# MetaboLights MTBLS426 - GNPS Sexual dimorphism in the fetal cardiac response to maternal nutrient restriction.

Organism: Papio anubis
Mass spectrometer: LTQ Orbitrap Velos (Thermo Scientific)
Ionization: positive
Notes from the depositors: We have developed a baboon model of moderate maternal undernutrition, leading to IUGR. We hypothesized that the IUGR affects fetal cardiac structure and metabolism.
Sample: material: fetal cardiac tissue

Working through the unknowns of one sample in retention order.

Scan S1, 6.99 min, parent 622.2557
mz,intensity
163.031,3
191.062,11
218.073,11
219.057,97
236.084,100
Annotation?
Formula candidates: C34H41NO8P+ (score 0.76, explains 86%). If right, neutral C34H40NO8P, [M+H]+. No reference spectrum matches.

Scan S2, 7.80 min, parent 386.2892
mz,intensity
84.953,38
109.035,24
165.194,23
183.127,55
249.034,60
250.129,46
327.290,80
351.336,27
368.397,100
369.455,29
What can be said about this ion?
Ion formula probably C21H40NO5+. Some main peaks are unassigned, so the spectrum may be mixed.

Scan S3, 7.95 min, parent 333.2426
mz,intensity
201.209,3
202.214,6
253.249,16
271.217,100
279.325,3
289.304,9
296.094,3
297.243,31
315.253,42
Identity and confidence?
Ion formula C21H33O3+; adduct and structure open. This scan alone may not settle the call. Some main peaks are unassigned, so the spectrum may be mixed.

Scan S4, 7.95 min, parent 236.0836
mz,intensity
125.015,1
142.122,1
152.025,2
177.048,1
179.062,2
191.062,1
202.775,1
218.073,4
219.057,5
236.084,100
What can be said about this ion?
Ion formula probably C13H15ClNO+.
Fragment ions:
- 236.084 precursor
- 219.057 C13H12ClO+ (loss of NH3)
- 218.073 C13H13ClN+ (loss of H2O)
- 191.062 C12H12Cl+ (loss of CH3NO)
- 179.062 C11H12Cl+ (loss of C2H3NO)
- 152.025 C8H7ClN+ (loss of C5H8O)
- 125.015 C7H6Cl+

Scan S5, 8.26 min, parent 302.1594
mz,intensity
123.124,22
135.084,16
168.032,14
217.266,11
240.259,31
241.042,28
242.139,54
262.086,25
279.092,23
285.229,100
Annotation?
Ion formula probably C14H24NO6+. Another ion of the same compound would help confirm this. Some main peaks are unassigned, so the spectrum may be mixed.

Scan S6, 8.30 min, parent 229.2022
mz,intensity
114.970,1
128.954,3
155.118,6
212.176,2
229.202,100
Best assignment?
C11H25N4O+; most likely C11H24N4O as [M+H]+. No structure assigned.
Fragment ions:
- 229.202 precursor
- 212.176 C11H22N3O+ (loss of NH3)
- 155.118 C8H15N2O+ (loss of C3H10N2)

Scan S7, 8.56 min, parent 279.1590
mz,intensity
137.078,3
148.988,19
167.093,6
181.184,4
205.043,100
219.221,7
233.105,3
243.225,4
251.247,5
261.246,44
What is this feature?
Ion formula C16H23O4+; adduct and structure open. This scan alone may not settle the call. Some main peaks are unassigned, so the spectrum may be mixed.

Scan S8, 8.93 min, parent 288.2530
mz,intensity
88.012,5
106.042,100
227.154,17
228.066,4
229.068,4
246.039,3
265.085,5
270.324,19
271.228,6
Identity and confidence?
Ion formula probably C16H34NO3+.

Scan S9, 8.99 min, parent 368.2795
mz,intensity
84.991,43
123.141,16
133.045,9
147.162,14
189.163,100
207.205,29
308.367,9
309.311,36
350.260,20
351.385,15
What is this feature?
Ion formula probably C21H38NO4+.
Fragment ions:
- 189.163 C14H21+
- 84.991 C3HO3+

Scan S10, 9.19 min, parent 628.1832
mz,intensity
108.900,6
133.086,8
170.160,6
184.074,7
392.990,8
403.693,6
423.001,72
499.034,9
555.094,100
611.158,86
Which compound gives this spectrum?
Neutral losses: NH3 to 611.158. Low-mass fragments fit 133.086 C6H13O3+. Formula candidates: C25H35NNaO16+ (score 0.39, explains 77%); C20H39NO19P+ (score 0.17, explains 77%); C22H34N3O18+ (score 0.16, explains 77%). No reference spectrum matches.

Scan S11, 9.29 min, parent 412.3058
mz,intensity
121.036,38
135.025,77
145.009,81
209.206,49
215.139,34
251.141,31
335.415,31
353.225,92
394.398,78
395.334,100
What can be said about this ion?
No confident formula. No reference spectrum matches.

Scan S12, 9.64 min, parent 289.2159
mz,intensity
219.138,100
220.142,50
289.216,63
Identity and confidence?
Ion formula probably C19H29O2+.
Fragment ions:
- 289.216 precursor
- 219.138 C14H19O2+ (loss of C5H10)

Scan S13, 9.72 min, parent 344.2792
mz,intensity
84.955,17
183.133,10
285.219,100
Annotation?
Ion formula probably C19H38NO4+. Some main peaks are unassigned, so the spectrum may be mixed.

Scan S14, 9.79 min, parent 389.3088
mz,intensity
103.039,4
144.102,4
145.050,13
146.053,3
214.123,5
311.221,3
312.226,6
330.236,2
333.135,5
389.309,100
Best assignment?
Neutral losses: C3H9N to 330.236. Low-mass fragments fit 144.102 C7H14NO2+, 103.039 C4H7O3+. No confident formula. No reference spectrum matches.

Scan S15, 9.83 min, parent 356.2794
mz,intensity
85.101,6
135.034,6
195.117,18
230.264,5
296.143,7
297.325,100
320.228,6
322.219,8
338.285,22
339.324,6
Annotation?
Ion formula probably C20H38NO4+. Some main peaks are unassigned, so the spectrum may be mixed.

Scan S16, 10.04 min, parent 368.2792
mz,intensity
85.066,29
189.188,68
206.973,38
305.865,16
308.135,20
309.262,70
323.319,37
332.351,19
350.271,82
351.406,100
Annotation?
Ion formula probably C21H38NO4+. Some main peaks are unassigned, so the spectrum may be mixed.

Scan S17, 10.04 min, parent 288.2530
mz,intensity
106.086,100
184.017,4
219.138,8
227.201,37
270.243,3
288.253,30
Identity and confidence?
[M+H]+ of C16H33NO3; probably Lauryl diethanolamide, CCCCCCCCCCCC(=O)N(CCO)CCO or a near isomer. Class: Fatty Acyls.
Structure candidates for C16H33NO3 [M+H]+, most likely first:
- Lauryl diethanolamide, CCCCCCCCCCCC(=O)N(CCO)CCO, p=0.45
- not listed, p=0.55
Fragment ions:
- 288.253 precursor
- 227.201 C14H27O2+ (loss of C2H7NO)
- 106.086 C4H12NO2+

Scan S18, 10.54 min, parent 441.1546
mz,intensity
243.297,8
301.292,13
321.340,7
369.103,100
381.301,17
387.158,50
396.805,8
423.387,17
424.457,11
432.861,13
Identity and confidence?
Ion formula probably C24H25O8+. This scan alone may not settle the call. Some main peaks are unassigned, so the spectrum may be mixed.

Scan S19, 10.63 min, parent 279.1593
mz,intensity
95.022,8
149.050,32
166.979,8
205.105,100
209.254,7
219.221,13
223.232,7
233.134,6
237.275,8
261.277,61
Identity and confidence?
Ion formula probably C16H23O4+. This scan alone may not settle the call. Some main peaks are unassigned, so the spectrum may be mixed.

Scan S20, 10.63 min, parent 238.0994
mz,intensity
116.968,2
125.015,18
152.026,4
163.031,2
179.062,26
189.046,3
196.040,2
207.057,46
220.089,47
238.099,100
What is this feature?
[M+H]+ of C13H16ClNO; probably Ketamine, CNC1(c2ccccc2Cl)CCCCC1=O or a near isomer. Class: Benzene and substituted derivatives.
Structure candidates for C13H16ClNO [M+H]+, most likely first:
- Ketamine, CNC1(c2ccccc2Cl)CCCCC1=O, p=0.39
- 1-(2-Chloro-N-methylbenzimidoyl)cyclopentanol, CN=C(c1ccccc1Cl)C1(O)CCCC1, p=0.10
- 1-(2-chlorophenyl)-2-methyliminocyclohexan-1-ol, CN=C1CCCCC1(O)c1ccccc1Cl, p=0.05
- not listed, p=0.46
Fragment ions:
- 238.099 precursor
- 220.089 C13H15ClN+ (loss of H2O)
- 207.057 C12H12ClO+ (loss of CH5N)
- 189.046 C12H10Cl+ (loss of CH7NO)
- 179.062 C11H12Cl+ (loss of C2H5NO)
- 163.031 C10H8Cl+ (loss of C3H9NO)
- 152.026 C8H7ClN+ (loss of C5H10O)
- 125.015 C7H6Cl+

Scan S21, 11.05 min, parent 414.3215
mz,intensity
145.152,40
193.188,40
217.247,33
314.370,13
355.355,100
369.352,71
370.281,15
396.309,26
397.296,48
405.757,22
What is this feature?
Ion formula probably C23H44NO5+. This scan alone may not settle the call. Some main peaks are unassigned, so the spectrum may be mixed.

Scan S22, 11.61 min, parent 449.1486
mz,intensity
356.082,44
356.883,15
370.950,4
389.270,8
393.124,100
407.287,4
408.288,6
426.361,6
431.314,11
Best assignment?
Formula candidates: C28H21N2O4+ (score 0.17, explains 40%). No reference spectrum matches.

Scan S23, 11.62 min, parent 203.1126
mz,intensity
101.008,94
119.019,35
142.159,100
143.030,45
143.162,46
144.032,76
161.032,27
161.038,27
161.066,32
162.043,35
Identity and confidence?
Neutral losses: C3H6 to 161.066. No confident formula. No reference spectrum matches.

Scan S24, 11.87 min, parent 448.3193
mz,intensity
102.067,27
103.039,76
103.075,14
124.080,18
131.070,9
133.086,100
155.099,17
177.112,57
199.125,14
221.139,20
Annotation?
Low-mass fragments fit 133.086 C6H13O3+, 103.039 C4H7O3+. No confident formula. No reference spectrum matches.

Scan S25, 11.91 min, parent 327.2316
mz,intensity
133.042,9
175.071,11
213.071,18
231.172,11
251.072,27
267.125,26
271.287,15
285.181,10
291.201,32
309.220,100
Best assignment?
Ion formula probably C22H31O2+. Some main peaks are unassigned, so the spectrum may be mixed.

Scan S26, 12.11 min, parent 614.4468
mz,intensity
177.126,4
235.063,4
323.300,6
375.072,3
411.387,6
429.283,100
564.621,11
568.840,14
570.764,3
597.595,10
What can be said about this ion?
Ion formula C30H64NO11+; adduct and structure open. This scan alone may not settle the call. Some main peaks are unassigned, so the spectrum may be mixed.

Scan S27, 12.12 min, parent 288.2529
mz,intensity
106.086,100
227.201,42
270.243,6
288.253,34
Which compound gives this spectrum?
[M+H]+ of C16H33NO3; probably Lauryl diethanolamide, CCCCCCCCCCCC(=O)N(CCO)CCO or a near isomer. Class: Fatty Acyls.
Structure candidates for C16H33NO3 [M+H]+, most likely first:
- Lauryl diethanolamide, CCCCCCCCCCCC(=O)N(CCO)CCO, p=0.43
- not listed, p=0.57
Fragment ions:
- 288.253 precursor
- 270.243 C16H32NO2+ (loss of H2O)
- 227.201 C14H27O2+ (loss of C2H7NO)
- 106.086 C4H12NO2+

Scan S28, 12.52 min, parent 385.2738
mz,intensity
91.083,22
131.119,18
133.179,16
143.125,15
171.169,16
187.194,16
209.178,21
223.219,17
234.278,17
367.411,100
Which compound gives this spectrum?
Ion formula C25H37O3+; adduct and structure open. This scan alone may not settle the call. Some main peaks are unassigned, so the spectrum may be mixed.

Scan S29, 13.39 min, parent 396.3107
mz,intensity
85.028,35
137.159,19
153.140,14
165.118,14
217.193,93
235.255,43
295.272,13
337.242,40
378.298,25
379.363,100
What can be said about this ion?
Ion formula probably C23H42NO4+. Some main peaks are unassigned, so the spectrum may be mixed.

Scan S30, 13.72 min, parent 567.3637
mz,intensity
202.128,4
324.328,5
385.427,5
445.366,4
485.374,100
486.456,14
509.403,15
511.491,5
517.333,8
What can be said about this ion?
Ion formula probably C30H51N2O8+. This scan alone may not settle the call.

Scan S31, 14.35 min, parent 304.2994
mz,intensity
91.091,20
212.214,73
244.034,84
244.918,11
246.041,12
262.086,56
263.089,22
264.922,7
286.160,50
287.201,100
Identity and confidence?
Ion formula C21H38N+; adduct and structure open. This scan alone may not settle the call. Some main peaks are unassigned, so the spectrum may be mixed.

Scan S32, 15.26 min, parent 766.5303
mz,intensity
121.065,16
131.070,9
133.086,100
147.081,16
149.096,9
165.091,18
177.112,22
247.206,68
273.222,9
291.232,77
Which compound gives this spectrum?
[M+NH4]+ of C39H72O13; a weak lead is CCCCCCCCCc1ccc(OCCOCCOCCOCCOCCOCCOCCOCCOCCOCCOCCOCCO)cc1 or something close to it. Class: Phenol ethers.
Structure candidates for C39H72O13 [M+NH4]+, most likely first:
- CCCCCCCCCc1ccc(OCCOCCOCCOCCOCCOCCOCCOCCOCCOCCOCCOCCO)cc1, p=0.36
- CCC(C)CCC(CC)c1ccc(OCCOCCOCCOCCOCCOCCOCCOCCOCCOCCOCCOCCO)cc1, p=0.04
- CCCCCCC(C)(C)c1ccc(OCCOCCOCCOCCOCCOCCOCCOCCOCCOCCOCCOCCO)cc1, p=0.03
- not listed, p=0.57
Fragment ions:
- 291.232 C19H31O2+
- 273.222 C19H29O+
- 247.206 C17H27O+
- 177.112 C8H17O4+
- 165.091 C10H13O2+
- 149.096 C10H13O+
- 147.081 C10H11O+
- 133.086 C6H13O3+
- 131.070 C6H11O3+
- 121.065 C8H9O+

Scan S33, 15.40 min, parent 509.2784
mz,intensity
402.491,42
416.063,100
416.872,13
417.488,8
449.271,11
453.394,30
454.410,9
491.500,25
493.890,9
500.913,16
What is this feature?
Ion formula probably C29H43NaO4P+. Another ion of the same compound would help confirm this. Some main peaks are unassigned, so the spectrum may be mixed.

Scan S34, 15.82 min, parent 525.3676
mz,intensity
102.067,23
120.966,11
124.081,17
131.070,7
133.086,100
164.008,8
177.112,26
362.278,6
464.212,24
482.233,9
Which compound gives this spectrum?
Ion formula probably C32H49N2O4+.
Fragment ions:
- 131.070 C6H11O3+
